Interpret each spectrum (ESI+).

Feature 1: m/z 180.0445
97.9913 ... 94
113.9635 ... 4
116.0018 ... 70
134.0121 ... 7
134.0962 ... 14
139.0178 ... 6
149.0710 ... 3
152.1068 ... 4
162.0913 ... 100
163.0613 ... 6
Probably not a sample metabolite as such: calcium adduct ion, CaC6H10N3O+. Estimated probability 0.90. It comes off at 1.5 min.

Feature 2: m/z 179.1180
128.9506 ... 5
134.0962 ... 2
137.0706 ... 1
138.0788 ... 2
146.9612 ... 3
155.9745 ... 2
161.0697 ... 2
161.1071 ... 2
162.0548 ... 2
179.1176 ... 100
Ion formula probably C10H15N2O+. It comes off at 1.5 min.

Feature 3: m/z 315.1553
149.0598 ... 9 = C9H9O2+ loss of C5H14N2O4
163.0501 ... 2 = C8H7N2O2+ loss of C6H16O4
223.0715 ... 5
240.1118 ... 2
251.1028 ... 2 = C12H15N2O4+ loss of C2H8O2
253.0821 ... 2 = C11H13N2O5+ loss of C3H10O
267.1335 ... 2 = C13H19N2O4+ loss of CH4O2
271.0923 ... 31 = C11H15N2O6+ loss of C3H8
300.1316 ... 16 = C13H20N2O6+•
315.1548 ... 100 = C14H23N2O6+ precursor
C14H23N2O6+; most likely C14H22N2O6 as [M+H]+. No structure assigned. Estimated probability 0.77. It comes off at 1.5 min.

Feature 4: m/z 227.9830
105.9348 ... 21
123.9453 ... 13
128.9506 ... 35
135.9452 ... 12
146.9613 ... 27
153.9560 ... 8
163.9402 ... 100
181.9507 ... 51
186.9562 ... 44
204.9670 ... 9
Reads as inorganic or metal-containing ion. Estimated probability 0.80. It comes off at 1.5 min.

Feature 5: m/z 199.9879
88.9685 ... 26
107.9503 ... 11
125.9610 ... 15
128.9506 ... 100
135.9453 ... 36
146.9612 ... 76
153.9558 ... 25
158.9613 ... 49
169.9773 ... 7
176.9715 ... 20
Reads as inorganic or metal-containing ion. Estimated probability 0.80. It comes off at 1.6 min.

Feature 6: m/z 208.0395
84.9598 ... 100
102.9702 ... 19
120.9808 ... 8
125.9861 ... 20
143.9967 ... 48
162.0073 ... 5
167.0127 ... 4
Probably not a sample metabolite as such: calcium adduct ion, CaC7H10N3O2+. Estimated probability 0.80. It comes off at 1.6 min.

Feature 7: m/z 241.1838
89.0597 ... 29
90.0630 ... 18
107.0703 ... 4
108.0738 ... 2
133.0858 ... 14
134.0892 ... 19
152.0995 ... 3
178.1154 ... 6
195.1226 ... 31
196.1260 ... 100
Ion formula C10H26NO5+; adduct and structure open. The selected precursor is its M+1 isotope peak. It comes off at 1.6 min.

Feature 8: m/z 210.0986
86.9558 ... 2
87.0442 ... 2 = C4H7O2+ loss of C4H5N5
107.0703 ... 2
126.0663 ... 3 = C5H8N3O+ loss of C3H4N2O
154.0610 ... 2 = C6H8N3O2+ loss of C2H4N2
175.0966 ... 1
192.1013 ... 3
192.1368 ... 2
195.0749 ... 14 = C7H9N5O2+•
210.0983 ... 100 = C8H12N5O2+ precursor
Ion formula probably C8H12N5O2+. The call may need more than this one scan. Estimated probability 0.82. It comes off at 1.6 min.
Possible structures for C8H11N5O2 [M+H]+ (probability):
  5% 8-hydroxy-6-imino-1,3,9-trimethylpurin-2-one, Cn1c(=N)c2nc(O)n(C)c2n(C)c1=O
  4% 2-amino-6-methoxy-7,9-dimethylpurin-8-one, COc1nc(N)nc2c1n(C)c(=O)n2C
  3% 8-Aminocaffeine, Cn1c(=O)c2c(nc(N)n2C)n(C)c1=O
  88% not listed

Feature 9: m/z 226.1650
84.9599 ... 12
89.0597 ... 57 = C4H9O2+ loss of C5H15NO3
114.9565 ... 10
117.9800 ... 9
133.0860 ... 33 = C6H13O3+ loss of C3H11NO2
161.9451 ... 20
161.9694 ... 29
162.0072 ... 9
179.9556 ... 9
195.1226 ... 100 = C8H19O5+ loss of CH5N
Ion formula probably C9H24NO5+. The call may need more than this one scan. Estimated probability 0.83. It comes off at 1.7 min.
Possible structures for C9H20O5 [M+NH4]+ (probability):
  47% COCCOCCOCCOCCO
  53% not listed

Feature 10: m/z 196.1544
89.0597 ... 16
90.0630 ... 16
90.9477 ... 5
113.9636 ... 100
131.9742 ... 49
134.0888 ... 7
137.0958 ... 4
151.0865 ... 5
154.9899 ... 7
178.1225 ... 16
Reads as inorganic or metal-containing ion. Estimated probability 0.80. It comes off at 1.8 min.

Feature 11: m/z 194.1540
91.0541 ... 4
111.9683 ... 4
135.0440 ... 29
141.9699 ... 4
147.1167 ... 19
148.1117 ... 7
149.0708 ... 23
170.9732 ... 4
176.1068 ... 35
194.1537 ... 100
C12H20NO+; most likely C12H19NO as [M+H]+. No structure assigned. It comes off at 2.1 min.

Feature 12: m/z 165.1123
89.0597 ... 45 = C4H9O2+ loss of C3H8O2
101.0255 ... 6
103.0390 ... 13 = C4H7O3+ loss of C3H10O
103.0753 ... 100 = C5H11O2+ (*CCOCCOC)
110.0309 ... 4
119.0859 ... 4
123.0807 ... 5
133.0867 ... 5 = C6H13O3+ loss of CH4O
136.0755 ... 10
148.0759 ... 10
Likely Triethylene glycol monomethyl ether, COCCOCCOCCO (C7H16O4, [M+H]+). Estimated probability 0.70. It comes off at 2.1 min.
Possible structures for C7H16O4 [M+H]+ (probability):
  70% Triethylene glycol monomethyl ether, COCCOCCOCCO
  30% not listed

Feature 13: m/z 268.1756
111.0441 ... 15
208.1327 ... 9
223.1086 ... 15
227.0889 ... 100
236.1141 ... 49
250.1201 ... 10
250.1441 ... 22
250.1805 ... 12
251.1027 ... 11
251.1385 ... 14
No annotation. It comes off at 2.1 min.

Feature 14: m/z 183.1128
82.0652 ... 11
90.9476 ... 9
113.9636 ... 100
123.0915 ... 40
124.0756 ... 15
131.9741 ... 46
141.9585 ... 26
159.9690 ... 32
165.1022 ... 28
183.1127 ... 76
Ion formula probably C9H15N2O2+. A better scan would help confirm this. Much of the strong signal is not assigned to this ion. It comes off at 2.1 min.

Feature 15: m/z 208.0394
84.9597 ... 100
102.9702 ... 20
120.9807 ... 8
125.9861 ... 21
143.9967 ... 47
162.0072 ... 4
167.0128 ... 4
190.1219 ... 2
Probably not a sample metabolite as such: calcium adduct ion, CaC7H10N3O2+. Estimated probability 0.80. It comes off at 2.2 min.

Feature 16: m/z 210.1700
84.9593 ... 9
86.9559 ... 17
87.0441 ... 39 = C4H7O2+ loss of C5H17NO2
89.0598 ... 33 = C4H9O2+ loss of C5H15NO2
107.0702 ... 100 = C4H11O3+ loss of C5H13NO
144.9603 ... 13
150.0906 ... 17
192.1005 ... 45
192.1355 ... 16
195.0735 ... 12
Ion formula probably C9H24NO4+. Estimated probability 0.51. It comes off at 2.2 min.

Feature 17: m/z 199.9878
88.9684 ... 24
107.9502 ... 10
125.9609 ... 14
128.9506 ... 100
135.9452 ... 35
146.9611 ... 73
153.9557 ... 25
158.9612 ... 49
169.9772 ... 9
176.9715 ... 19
Reads as inorganic or metal-containing ion. Estimated probability 0.80. It comes off at 2.3 min.

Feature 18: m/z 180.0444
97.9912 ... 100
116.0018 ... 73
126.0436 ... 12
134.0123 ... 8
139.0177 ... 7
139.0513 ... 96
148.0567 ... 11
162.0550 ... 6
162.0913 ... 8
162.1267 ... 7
Probably not a sample metabolite as such: calcium adduct ion, CaC6H10N3O+. A better scan would help confirm this. Estimated probability 0.88. It comes off at 2.4 min.

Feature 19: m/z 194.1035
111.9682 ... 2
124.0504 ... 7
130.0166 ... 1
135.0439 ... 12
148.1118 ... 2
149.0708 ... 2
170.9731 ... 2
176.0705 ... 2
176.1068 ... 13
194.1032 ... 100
Ion formula probably C8H12N5O+. The call may need more than this one scan. It comes off at 2.4 min.

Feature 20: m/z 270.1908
89.0596 ... 75 = C4H9O2+ loss of C7H19NO4
103.0388 ... 3
133.0857 ... 62 = C6H13O3+ loss of C5H15NO3
151.0965 ... 6 = C6H15O4+ loss of C5H13NO2
177.1121 ... 11 = C8H17O4+ loss of C3H11NO2
195.1224 ... 4 = C8H19O5+ loss of C3H9NO
235.1081 ... 4
239.1487 ... 100 = C10H23O6+ loss of CH5N
252.1243 ... 2
253.1177 ... 3
[M+NH4]+ of C11H24O6; best candidate, uncertain: 2,5,8,11,14-Pentaoxahexadecan-16-ol, COCCOCCOCCOCCOCCO. A better scan would help confirm this. Estimated probability 0.56. It comes off at 2.4 min.
Possible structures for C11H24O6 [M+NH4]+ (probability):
  56% 2,5,8,11,14-Pentaoxahexadecan-16-ol, COCCOCCOCCOCCOCCO
  44% not listed

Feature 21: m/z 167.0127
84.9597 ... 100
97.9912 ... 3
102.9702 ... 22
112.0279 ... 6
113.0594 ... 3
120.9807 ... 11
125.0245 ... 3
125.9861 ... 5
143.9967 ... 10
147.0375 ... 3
Reads as inorganic or metal-containing ion. Estimated probability 0.80. It comes off at 2.4 min.

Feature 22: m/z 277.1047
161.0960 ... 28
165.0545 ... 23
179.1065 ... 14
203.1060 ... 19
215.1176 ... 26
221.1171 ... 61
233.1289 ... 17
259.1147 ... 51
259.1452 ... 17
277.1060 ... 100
Ion formula C10H22KO6+; adduct and structure open. Another ion of the same compound would help confirm this. It comes off at 2.4 min.

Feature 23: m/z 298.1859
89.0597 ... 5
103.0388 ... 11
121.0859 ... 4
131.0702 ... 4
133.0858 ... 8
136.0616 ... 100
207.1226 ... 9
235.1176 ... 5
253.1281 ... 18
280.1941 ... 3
Ion formula C12H28NO7+; adduct and structure open. A better scan would help confirm this. It comes off at 2.5 min.

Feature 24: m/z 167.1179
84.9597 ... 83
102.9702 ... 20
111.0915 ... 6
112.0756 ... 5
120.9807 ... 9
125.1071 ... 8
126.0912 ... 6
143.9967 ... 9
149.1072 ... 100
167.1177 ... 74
C9H15N2O+; most likely C9H14N2O as [M+H]+. No structure assigned. It comes off at 2.5 min.

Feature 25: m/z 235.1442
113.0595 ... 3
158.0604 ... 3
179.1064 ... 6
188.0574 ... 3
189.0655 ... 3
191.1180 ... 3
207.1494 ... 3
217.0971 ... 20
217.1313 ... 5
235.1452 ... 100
Ion formula C13H19N2O2+; adduct and structure open. Another ion of the same compound would help confirm this. It comes off at 2.6 min.

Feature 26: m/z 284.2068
87.0441 ... 7 = C4H7O2+ loss of C8H23NO4
89.0597 ... 50 = C4H9O2+ loss of C8H21NO4
103.0388 ... 21 = C4H7O3+ loss of C8H23NO3
133.0856 ... 49 = C6H13O3+ loss of C6H17NO3
177.1120 ... 8
221.1017 ... 9
239.1490 ... 100 = C10H23O6+ loss of C2H7N
266.1433 ... 7
266.1749 ... 54
267.1339 ... 10
C12H30NO6+; most likely C12H26O6 as [M+NH4]+. No structure assigned. Estimated probability 0.88. It comes off at 2.6 min.
Possible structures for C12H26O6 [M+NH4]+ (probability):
  26% 3,6,9,12,15-Pentaoxaheptadecan-1-ol, CCOCCOCCOCCOCCOCCO
  74% not listed

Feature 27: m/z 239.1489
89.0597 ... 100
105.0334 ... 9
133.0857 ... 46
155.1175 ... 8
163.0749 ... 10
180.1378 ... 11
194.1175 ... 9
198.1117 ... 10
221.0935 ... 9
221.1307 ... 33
Fragments with one fitting formula: 155.1175 C8H15N2O+, 133.0857 C6H13O3+, 89.0597 C4H9O2+. Often a marker: 133.0857 (polyethylene glycol unit), 89.0597 (polyethylene glycol unit); isomers are possible. It comes off at 2.6 min.

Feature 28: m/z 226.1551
125.0597 ... 5 = C7H9O2+ loss of C4H11N3
148.1119 ... 13 = C10H14N+ loss of CH6N2O2
161.9451 ... 6
161.9695 ... 7
166.1225 ... 57 = C10H16NO+ loss of CH4N2O
179.9551 ... 4
184.1330 ... 44 = C10H18NO2+ loss of CH2N2
208.0964 ... 6
208.1447 ... 7 = C11H18N3O+ loss of H2O
226.1555 ... 100 = C11H20N3O2+ precursor
C11H20N3O2+; most likely C11H19N3O2 as [M+H]+. No structure assigned. Estimated probability 0.84. It comes off at 2.6 min.

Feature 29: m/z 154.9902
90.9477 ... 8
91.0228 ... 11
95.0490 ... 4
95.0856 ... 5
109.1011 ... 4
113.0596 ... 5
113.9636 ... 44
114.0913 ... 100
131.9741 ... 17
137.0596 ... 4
Probably not a sample metabolite as such: iron adduct ion, FeC4H7N2O+. A better scan would help confirm this. Estimated probability 0.94. It comes off at 2.7 min.

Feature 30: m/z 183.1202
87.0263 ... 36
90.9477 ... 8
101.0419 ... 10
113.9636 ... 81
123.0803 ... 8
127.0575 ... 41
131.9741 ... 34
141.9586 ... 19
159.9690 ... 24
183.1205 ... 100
Ion formula probably C11H19S+. The call may need more than this one scan. It comes off at 2.7 min.

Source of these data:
Source given for the study: environmental samples
Instrument: Q Exactive
Preparation in this study: PPL solid-phase extraction of seawater DOM acidified to different pH; non-targeted LC-MS/MS on Q Exactive.
Run details: setting: coastal pier, seawater; treatment: sample pH 6 before extraction; material: seawater dissolved organic matter; extract: PPL solid-phase extraction at pH 6
Title: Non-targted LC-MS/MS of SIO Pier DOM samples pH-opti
